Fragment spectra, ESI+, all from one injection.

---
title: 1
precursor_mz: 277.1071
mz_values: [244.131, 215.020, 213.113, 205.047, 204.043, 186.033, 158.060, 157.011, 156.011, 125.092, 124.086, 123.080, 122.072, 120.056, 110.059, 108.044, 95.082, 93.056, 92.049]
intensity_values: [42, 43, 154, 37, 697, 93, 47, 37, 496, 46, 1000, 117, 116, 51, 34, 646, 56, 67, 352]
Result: Tentative formulas, best first: C16H13N4O+ (74% of fragment height). Top candidate: [M+H]+ of C16H12N4O. Under C16H13N4O+: fragments: 158.060 C10H8NO+, 108.044 C6H6NO+, 92.049 C6H6N+. Eluted at 2.7 min.

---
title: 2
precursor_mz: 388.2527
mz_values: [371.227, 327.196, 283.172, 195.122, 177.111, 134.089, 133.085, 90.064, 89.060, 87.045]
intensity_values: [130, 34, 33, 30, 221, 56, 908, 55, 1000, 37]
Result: Likely Octaethylene glycol, OCCOCCOCCOCCOCCOCCOCCOCCO (C16H34O9, [M+NH4]+). Eluted at 2.8 min.
Peak assignments: 371.227 = C16H35O9+ | 177.111 = C8H17O4+ | 133.085 = C6H13O3+ | 89.060 = C4H9O2+
Structure candidates for C16H34O9 [M+NH4]+, most likely first: Octaethylene glycol, OCCOCCOCCOCCOCCOCCOCCOCCO (0.89) | something else (0.11)

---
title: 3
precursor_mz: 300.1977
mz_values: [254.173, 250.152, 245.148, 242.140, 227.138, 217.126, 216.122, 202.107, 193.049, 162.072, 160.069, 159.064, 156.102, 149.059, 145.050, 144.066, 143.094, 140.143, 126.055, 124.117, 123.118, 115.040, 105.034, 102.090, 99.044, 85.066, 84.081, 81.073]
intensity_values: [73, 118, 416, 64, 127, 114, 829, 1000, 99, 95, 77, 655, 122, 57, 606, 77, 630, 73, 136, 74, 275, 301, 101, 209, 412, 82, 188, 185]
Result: By mass alone: 156.102 C8H14NO2+, 140.143 C9H18N+, 126.055 C6H8NO2+, 84.081 C5H10N+. Eluted at 2.9 min.

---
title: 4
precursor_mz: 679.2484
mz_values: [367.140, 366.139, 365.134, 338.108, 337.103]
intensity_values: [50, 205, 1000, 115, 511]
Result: Tentative formulas, best first: C35H39N2O12+ (100% of fragment height). Eluted at 2.9 min.

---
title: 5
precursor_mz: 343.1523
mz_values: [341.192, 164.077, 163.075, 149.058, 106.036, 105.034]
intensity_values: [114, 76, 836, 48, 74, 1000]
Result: [M+H]+ of C20H22O5; best candidate, uncertain: Di(propylene glycol) dibenzoate, CC(COCC(C)OC(=O)c1ccccc1)OC(=O)c1ccccc1. Class: Benzene and substituted derivatives. Eluted at 3.0 min.
Peak assignments: 163.075 = C10H11O2+ | 105.034 = C7H5O+
Structure candidates for C20H22O5 [M+H]+, most likely first: Di(propylene glycol) dibenzoate, CC(COCC(C)OC(=O)c1ccccc1)OC(=O)c1ccccc1 (0.60) | 2-(2-benzoyloxypropoxy)propyl benzoate, CC(COC(=O)c1ccccc1)OCC(C)OC(=O)c1ccccc1 (0.11) | 3-(3-benzoyloxypropoxy)propyl benzoate, O=C(OCCCOCCCOC(=O)c1ccccc1)c1ccccc1 (0.10) | 2-(1-benzoyloxypropan-2-yloxy)propyl benzoate, CC(COC(=O)c1ccccc1)OC(C)COC(=O)c1ccccc1 (0.09) | something else (0.10)

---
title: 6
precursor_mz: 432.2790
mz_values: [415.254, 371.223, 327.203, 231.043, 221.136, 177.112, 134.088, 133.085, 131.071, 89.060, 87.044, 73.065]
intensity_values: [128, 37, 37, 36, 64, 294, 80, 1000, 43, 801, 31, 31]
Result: Likely Nonaethylene glycol, OCCOCCOCCOCCOCCOCCOCCOCCOCCO (C18H38O10, [M+NH4]+). Eluted at 3.0 min.
Peak assignments: 415.254 = C18H39O10+ | 177.112 = C8H17O4+ | 133.085 = C6H13O3+ | 131.071 = C6H11O3+ | 89.060 = C4H9O2+
Structure candidates for C18H38O10 [M+NH4]+, most likely first: Nonaethylene glycol, OCCOCCOCCOCCOCCOCCOCCOCCOCCO (0.87) | something else (0.13)

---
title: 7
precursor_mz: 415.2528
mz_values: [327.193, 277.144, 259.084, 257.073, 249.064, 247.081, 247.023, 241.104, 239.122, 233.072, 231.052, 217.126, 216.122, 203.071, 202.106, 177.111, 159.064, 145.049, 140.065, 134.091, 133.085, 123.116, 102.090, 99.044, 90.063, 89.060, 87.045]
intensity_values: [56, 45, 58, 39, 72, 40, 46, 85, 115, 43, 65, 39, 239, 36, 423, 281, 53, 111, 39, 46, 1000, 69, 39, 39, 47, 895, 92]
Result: Likely Nonaethylene glycol, OCCOCCOCCOCCOCCOCCOCCOCCOCCO (C18H38O10, [M+H]+). This scan alone may not settle the call. Eluted at 3.0 min.
Peak assignments: 145.049 = C6H9O4+ | 133.085 = C6H13O3+ | 123.116 = C9H15+ | 89.060 = C4H9O2+
Structure candidates for C18H38O10 [M+H]+, most likely first: Nonaethylene glycol, OCCOCCOCCOCCOCCOCCOCCOCCOCCO (0.76) | something else (0.24)

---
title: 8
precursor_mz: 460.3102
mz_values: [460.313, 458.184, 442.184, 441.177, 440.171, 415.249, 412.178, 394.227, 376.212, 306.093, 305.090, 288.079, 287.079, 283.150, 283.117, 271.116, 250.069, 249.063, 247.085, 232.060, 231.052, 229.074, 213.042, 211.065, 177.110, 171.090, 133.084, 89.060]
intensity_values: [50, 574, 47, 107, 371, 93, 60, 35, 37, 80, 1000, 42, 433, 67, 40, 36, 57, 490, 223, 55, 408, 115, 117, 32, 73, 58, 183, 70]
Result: Tentative composition C20H46NO10+. This scan alone may not settle the call. Much of the strong signal is not assigned to this ion. Eluted at 3.0 min.

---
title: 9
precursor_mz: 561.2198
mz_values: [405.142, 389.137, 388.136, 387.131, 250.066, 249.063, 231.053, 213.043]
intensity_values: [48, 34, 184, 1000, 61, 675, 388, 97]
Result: Tentative formulas, best first: C29H34N2NaO8+ (100% of fragment height). Eluted at 3.0 min.

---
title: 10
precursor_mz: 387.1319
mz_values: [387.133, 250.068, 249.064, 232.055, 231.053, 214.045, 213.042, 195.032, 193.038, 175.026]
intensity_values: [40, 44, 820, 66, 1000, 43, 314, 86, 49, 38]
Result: Tentative formulas, best first: C15H23N4O6S+ (89% of fragment height). Eluted at 3.0 min.

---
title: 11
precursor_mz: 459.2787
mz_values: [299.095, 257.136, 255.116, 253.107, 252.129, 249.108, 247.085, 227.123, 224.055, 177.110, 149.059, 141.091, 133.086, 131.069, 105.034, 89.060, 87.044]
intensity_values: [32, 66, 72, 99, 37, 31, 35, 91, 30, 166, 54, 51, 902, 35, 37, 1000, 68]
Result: Likely decaethylene glycol, OCCOCCOCCOCCOCCOCCOCCOCCOCCOCCO (C20H42O11, [M+H]+). This scan alone may not settle the call. Eluted at 3.1 min.
Peak assignments: 149.059 = C9H9O2+ | 141.091 = C8H13O2+ | 133.086 = C6H13O3+ | 89.060 = C4H9O2+ | 87.044 = C4H7O2+
Structure candidates for C20H42O11 [M+H]+, most likely first: decaethylene glycol, OCCOCCOCCOCCOCCOCCOCCOCCOCCOCCO (0.79) | something else (0.21)

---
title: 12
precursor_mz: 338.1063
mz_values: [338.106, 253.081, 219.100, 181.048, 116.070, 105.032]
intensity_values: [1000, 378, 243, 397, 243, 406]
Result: Tentative composition C18H18NaO5+. The selected precursor is its M+1 isotope peak. Eluted at 3.1 min.

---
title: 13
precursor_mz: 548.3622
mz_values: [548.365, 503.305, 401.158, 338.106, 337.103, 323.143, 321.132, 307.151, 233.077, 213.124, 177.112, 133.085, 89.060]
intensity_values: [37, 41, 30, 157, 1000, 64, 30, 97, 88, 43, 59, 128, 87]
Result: Tentative composition C24H54NO12+. This scan alone may not settle the call. Much of the strong signal is not assigned to this ion. Eluted at 3.2 min.

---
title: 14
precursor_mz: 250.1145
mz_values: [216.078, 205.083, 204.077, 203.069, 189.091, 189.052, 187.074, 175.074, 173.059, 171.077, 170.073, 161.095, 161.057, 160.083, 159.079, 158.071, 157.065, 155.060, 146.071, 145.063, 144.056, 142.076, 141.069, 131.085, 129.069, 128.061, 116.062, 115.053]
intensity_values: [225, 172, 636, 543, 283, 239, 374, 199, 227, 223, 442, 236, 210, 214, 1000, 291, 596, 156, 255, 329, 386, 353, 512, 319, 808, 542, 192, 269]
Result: The ion is C14H17O4+. The selected precursor is its M+1 isotope peak. Eluted at 3.3 min.

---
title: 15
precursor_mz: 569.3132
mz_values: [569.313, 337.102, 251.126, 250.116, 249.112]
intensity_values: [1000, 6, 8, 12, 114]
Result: Likely dodecaethylene glycol, OCCOCCOCCOCCOCCOCCOCCOCCOCCOCCOCCOCCO (C24H50O13, [M+Na]+). This ion alone may not settle the call. Eluted at 3.3 min.
Peak assignments: 569.313 = precursor | 249.112 = C14H17O4+

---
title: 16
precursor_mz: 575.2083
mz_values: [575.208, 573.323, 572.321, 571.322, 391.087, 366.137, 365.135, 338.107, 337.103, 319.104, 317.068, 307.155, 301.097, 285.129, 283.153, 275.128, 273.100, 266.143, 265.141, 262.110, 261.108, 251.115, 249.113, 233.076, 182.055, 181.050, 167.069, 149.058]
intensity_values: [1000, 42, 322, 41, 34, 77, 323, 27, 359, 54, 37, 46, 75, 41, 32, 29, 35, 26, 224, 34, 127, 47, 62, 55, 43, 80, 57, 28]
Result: [M+Na]+ of C27H36O12; probably Lyoniside, COc1cc(C2c3c(cc(OC)c(O)c3OC)CC(CO)C2COC2OCC(O)C(O)C2O)cc(OC)c1O or a near isomer. This scan alone may not settle the call. Eluted at 3.3 min.
Peak assignments: 575.208 = precursor | 391.087 = C15H19O12+ | 365.135 = C20H22NaO5+ | 337.103 = C18H18NaO5+ | 319.104 = C13H19O9+ | 285.129 = C12H22NaO6+ | 283.153 = C15H23O5+ | 275.128 = C16H19O4+ | 265.141 = C13H22NaO4+ | 261.108 = C13H18NaO4+ | 249.113 = C14H17O4+ | 181.050 = C9H9O4+ | 167.069 = C9H11O3+ | 149.058 = C7H10NaO2+
Structure candidates for C27H36O12 [M+Na]+, most likely first: Lyoniside, COc1cc(C2c3c(cc(OC)c(O)c3OC)CC(CO)C2COC2OCC(O)C(O)C2O)cc(OC)c1O (0.23) | COc1cc(C2c3c(cc(OC)c(OC4OCC(O)C(O)C4O)c3OC)CC(CO)C2CO)cc(OC)c1O (0.04) | something else (0.73)

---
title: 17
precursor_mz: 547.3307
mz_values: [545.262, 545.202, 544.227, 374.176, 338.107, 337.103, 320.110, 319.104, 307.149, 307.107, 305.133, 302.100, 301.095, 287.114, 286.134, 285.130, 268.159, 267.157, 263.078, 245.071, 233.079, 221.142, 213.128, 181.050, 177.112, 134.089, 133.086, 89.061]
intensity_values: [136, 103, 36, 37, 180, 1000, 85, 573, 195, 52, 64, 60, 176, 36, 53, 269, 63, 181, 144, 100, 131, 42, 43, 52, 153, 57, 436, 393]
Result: The ion is C24H51O13+. This scan alone may not settle the call. Eluted at 3.3 min.

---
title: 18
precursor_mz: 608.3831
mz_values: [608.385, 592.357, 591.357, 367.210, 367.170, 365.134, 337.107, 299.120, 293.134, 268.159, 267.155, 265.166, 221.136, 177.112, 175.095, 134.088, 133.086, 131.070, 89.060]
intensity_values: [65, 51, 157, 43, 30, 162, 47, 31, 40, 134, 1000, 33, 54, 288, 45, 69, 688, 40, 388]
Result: The ion is C26H58NO14+. Eluted at 3.4 min.
Peak assignments: 608.385 = precursor | 591.357 = C26H55O14+ | 177.112 = C8H17O4+ | 175.095 = C8H15O4+ | 133.086 = C6H13O3+ | 131.070 = C6H11O3+ | 89.060 = C4H9O2+

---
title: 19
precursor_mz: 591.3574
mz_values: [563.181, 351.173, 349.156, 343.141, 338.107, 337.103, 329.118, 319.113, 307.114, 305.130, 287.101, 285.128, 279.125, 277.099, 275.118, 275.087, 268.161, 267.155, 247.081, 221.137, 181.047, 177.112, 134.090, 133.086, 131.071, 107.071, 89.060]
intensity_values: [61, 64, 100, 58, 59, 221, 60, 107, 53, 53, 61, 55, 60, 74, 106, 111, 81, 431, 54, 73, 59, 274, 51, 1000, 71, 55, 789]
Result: Likely HO-PEG13-OH, OCCOCCOCCOCCOCCOCCOCCOCCOCCOCCOCCOCCOCCO (C26H54O14, [M+H]+). Eluted at 3.4 min.
Peak assignments: 285.128 = C21H17O+ | 247.081 = C10H15O7+ | 221.137 = C10H21O5+ | 177.112 = C8H17O4+ | 133.086 = C6H13O3+ | 131.071 = C6H11O3+ | 89.060 = C4H9O2+
Structure candidates for C26H54O14 [M+H]+, most likely first: HO-PEG13-OH, OCCOCCOCCOCCOCCOCCOCCOCCOCCOCCOCCOCCOCCO (0.74) | something else (0.26)

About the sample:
Organism: Homo sapiens
Instrument: maXis
Preparation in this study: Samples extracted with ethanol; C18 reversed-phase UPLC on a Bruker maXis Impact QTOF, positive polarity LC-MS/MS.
Material: feces
Method: C18 RP-UPLC maXis Impact positive mode
Clinical group: healthy late preterm infant
MassIVE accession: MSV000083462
